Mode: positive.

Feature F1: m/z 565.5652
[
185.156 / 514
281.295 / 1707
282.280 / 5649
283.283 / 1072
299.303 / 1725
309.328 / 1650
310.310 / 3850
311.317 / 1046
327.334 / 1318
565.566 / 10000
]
Likely N-[2-(hexadecanoylamino)ethyl]octadecanamide, CCCCCCCCCCCCCCCCCC(=O)NCCNC(=O)CCCCCCCCCCCCCCC or a close isomer (C36H72N2O2, [M+H]+). Eluted at 533 s.
Peak assignments: 565.566: C36H73N2O2+ (precursor); 310.310: C20H40NO+; 299.303: C18H39N2O+; 282.280: C18H36NO+; 281.295: C18H37N2+
Ranked candidates for C36H72N2O2 [M+H]+: 0.72 N-[2-(hexadecanoylamino)ethyl]octadecanamide, CCCCCCCCCCCCCCCCCC(=O)NCCNC(=O)CCCCCCCCCCCCCCC; 0.28 other

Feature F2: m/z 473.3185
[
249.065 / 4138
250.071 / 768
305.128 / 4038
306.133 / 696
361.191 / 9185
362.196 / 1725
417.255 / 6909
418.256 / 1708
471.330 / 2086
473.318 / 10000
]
Ion formula probably C31H41N2O2+. This scan alone may not settle the call. Eluted at 502 s.
Peak assignments: 473.318: C31H41N2O2+ (precursor); 417.255: C27H33N2O2+ (loss of C4H8); 361.191: C23H25N2O2+ (loss of C8H16); 305.128: C19H17N2O2+ (loss of C12H24); 249.065: C15H9N2O2+

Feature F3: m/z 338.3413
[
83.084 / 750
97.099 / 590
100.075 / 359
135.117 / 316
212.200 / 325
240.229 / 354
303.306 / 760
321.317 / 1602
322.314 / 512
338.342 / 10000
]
Composition C22H44NO+; not identified further. This scan alone may not settle the call. Eluted at 501 s.

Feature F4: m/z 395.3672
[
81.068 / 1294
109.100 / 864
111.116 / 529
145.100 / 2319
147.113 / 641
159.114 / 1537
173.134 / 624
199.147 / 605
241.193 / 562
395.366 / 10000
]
Composition C29H47+; not identified further. This scan alone may not settle the call. Eluted at 502 s.

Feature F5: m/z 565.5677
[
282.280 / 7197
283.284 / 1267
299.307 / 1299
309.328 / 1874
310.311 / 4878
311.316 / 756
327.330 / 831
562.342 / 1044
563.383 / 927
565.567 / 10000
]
Likely N-[2-(hexadecanoylamino)ethyl]octadecanamide, CCCCCCCCCCCCCCCCCC(=O)NCCNC(=O)CCCCCCCCCCCCCCC or a close isomer (C36H72N2O2, [M+H]+). Class: Fatty Acyls. This scan alone may not settle the call. Eluted at 532 s.
Peak assignments: 565.567: C36H73N2O2+ (precursor); 310.311: C20H40NO+; 299.307: C18H39N2O+; 282.280: C18H36NO+
Ranked candidates for C36H72N2O2 [M+H]+: 0.74 N-[2-(hexadecanoylamino)ethyl]octadecanamide, CCCCCCCCCCCCCCCCCC(=O)NCCNC(=O)CCCCCCCCCCCCCCC; 0.26 other

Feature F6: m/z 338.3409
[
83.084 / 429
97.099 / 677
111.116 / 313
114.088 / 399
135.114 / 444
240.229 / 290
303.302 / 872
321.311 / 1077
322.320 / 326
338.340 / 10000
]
Composition C22H44NO+; not identified further. This scan alone may not settle the call. Eluted at 502 s.

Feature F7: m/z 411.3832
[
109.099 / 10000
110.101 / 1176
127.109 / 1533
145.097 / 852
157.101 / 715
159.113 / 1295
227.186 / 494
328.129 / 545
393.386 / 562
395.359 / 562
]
C26H51O3+; most likely C26H50O3 as [M+H]+. No structure assigned. Some main peaks are unassigned, so the spectrum may be mixed. Eluted at 502 s.

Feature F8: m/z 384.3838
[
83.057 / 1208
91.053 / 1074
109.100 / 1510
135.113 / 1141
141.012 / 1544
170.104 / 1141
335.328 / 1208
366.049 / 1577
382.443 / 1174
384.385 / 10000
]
Ion formula probably C24H50NO2+. Eluted at 535 s.

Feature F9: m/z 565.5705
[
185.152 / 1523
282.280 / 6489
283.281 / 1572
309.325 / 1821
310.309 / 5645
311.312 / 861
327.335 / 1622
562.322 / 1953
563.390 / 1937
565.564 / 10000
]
Tentatively N-[2-(hexadecanoylamino)ethyl]octadecanamide, CCCCCCCCCCCCCCCCCC(=O)NCCNC(=O)CCCCCCCCCCCCCCC or a related isomer (C36H72N2O2, [M+H]+). This scan alone may not settle the call. Eluted at 531 s.
Peak assignments: 565.564: C36H73N2O2+ (precursor); 327.335: C20H43N2O+; 310.309: C20H40NO+; 309.325: C20H41N2+; 282.280: C18H36NO+; 185.152: C11H21O2+
Ranked candidates for C36H72N2O2 [M+H]+: 0.69 N-[2-(hexadecanoylamino)ethyl]octadecanamide, CCCCCCCCCCCCCCCCCC(=O)NCCNC(=O)CCCCCCCCCCCCCCC; 0.31 other

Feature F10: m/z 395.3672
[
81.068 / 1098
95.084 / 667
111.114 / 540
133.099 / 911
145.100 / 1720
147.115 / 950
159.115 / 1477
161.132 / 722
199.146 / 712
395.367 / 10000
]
Composition C29H47+; not identified further. This scan alone may not settle the call. Eluted at 503 s.

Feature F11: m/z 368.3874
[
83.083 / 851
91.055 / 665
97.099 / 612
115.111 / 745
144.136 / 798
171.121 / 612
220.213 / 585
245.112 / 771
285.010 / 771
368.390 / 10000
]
Ion formula probably C24H50NO+. This scan alone may not settle the call. Eluted at 534 s.

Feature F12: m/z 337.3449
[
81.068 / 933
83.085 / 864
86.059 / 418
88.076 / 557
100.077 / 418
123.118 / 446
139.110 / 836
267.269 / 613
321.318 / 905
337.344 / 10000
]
Ion formula probably C23H45O+. This scan alone may not settle the call. Eluted at 518 s.

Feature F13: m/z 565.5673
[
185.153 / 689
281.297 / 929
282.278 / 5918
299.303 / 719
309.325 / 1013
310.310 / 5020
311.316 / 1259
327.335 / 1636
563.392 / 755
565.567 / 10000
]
Likely N-[2-(hexadecanoylamino)ethyl]octadecanamide, CCCCCCCCCCCCCCCCCC(=O)NCCNC(=O)CCCCCCCCCCCCCCC or a close isomer (C36H72N2O2, [M+H]+). Eluted at 533 s.
Peak assignments: 565.567: C36H73N2O2+ (precursor); 327.335: C20H43N2O+; 310.310: C20H40NO+; 309.325: C20H41N2+; 282.278: C18H36NO+; 185.153: C11H21O2+
Ranked candidates for C36H72N2O2 [M+H]+: 0.71 N-[2-(hexadecanoylamino)ethyl]octadecanamide, CCCCCCCCCCCCCCCCCC(=O)NCCNC(=O)CCCCCCCCCCCCCCC; 0.29 other

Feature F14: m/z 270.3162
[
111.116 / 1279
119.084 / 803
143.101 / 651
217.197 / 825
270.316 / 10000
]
Composition C18H40N+; not identified further. Eluted at 528 s.

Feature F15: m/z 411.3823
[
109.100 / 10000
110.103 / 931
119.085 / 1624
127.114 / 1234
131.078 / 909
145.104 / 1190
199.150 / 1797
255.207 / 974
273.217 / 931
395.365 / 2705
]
Ion formula probably C26H51O3+. Some main peaks are unassigned, so the spectrum may be mixed. Eluted at 504 s.

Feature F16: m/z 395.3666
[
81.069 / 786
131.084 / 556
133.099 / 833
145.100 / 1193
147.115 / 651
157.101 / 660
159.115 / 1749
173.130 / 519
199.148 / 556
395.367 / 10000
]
Composition C29H47+; not identified further. This scan alone may not settle the call. Eluted at 504 s.

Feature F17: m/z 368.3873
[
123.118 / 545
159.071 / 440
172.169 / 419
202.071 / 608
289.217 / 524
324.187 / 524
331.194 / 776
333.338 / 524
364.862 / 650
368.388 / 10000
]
Ion formula probably C24H50NO+. This scan alone may not settle the call. Eluted at 533 s.

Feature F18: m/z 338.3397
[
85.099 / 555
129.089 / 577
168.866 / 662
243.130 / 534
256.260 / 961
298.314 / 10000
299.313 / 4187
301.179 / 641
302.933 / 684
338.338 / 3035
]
Ion formula probably C22H44NO+. This scan alone may not settle the call. Some main peaks are unassigned, so the spectrum may be mixed. Eluted at 494 s.

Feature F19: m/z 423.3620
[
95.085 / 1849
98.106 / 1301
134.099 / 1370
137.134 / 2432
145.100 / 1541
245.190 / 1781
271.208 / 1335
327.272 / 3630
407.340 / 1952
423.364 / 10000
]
Composition C30H47O+; not identified further. This scan alone may not settle the call. Eluted at 504 s.

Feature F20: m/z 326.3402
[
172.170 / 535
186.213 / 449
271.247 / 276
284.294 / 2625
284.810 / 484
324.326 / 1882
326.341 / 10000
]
Composition C21H44NO+; not identified further. This scan alone may not settle the call. Eluted at 506 s.

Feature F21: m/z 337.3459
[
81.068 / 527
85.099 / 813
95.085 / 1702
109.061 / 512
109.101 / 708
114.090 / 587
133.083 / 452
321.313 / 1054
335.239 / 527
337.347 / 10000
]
Composition C23H45O+; not identified further. This scan alone may not settle the call. Eluted at 519 s.

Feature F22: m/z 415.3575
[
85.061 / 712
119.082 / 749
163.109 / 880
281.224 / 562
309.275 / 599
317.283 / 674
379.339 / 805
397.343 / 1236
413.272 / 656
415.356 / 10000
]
C28H47O2+; most likely C28H46O2 as [M+H]+. No structure assigned. Eluted at 497 s.

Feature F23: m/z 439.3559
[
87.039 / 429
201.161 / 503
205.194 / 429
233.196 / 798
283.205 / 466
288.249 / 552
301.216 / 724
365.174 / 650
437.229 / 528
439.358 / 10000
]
Ion formula probably C30H47O2+. This scan alone may not settle the call. Eluted at 495 s.

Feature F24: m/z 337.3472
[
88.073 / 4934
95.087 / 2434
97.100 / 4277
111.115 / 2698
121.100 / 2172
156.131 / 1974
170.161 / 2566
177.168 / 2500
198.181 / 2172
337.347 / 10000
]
Composition C23H45O+; not identified further. This scan alone may not settle the call. Some main peaks are unassigned, so the spectrum may be mixed. Eluted at 518 s.

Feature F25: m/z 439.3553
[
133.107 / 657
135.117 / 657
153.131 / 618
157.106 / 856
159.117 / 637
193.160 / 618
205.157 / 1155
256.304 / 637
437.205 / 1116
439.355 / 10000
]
Ion formula probably C30H47O2+. Eluted at 494 s.

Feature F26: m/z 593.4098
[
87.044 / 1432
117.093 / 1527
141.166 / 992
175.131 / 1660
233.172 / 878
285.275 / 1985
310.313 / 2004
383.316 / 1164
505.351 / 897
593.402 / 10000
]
Fragments with one fitting formula: 87.044 C4H7O2+. Eluted at 512 s.

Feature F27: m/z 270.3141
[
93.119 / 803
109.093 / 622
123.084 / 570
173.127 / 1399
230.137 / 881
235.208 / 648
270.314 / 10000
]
Composition C18H40N+; not identified further. This scan alone may not settle the call. Eluted at 526 s.

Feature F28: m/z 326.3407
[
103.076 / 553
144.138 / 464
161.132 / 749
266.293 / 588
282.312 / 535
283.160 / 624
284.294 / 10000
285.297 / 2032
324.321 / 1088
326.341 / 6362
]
Composition C21H44NO+; not identified further. This scan alone may not settle the call. Eluted at 507 s.
Peak assignments: 326.341: C21H44NO+ (precursor); 284.294: C18H38NO+ (loss of C3H6); 144.138: C8H18NO+ (loss of C13H26)
Ranked candidates for C21H43NO [M+H]+: 0.10 N-propan-2-yloctadecanamide, CCCCCCCCCCCCCCCCCC(=O)NC(C)C; 0.05 16-methyl-N-propan-2-ylheptadecanamide, CC(C)CCCCCCCCCCCCCCC(=O)NC(C)C; 0.85 other

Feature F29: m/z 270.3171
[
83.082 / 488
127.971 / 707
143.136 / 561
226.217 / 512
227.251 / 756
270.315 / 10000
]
Ion formula probably C18H40N+. This scan alone may not settle the call. Eluted at 519 s.

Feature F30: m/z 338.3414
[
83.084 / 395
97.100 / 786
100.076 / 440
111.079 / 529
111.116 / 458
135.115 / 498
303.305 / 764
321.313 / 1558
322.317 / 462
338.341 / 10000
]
A weak lead: FA 22:1 amide, C22H43NO, [M+H]+. This scan alone may not settle the call. Eluted at 501 s.
Peak assignments: 338.341: C22H44NO+ (precursor); 321.313: C22H41O+ (loss of NH3); 303.305: C22H39+ (loss of H2O + NH3); 111.116: C8H15+; 100.076: C5H10NO+

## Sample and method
Species: Homo sapiens
Instrument: maXis
Study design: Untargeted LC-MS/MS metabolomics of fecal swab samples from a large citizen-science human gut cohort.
Material: feces
Extract: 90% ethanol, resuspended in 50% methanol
Data set: AmericanGut3K dataset
Tags: Fecal
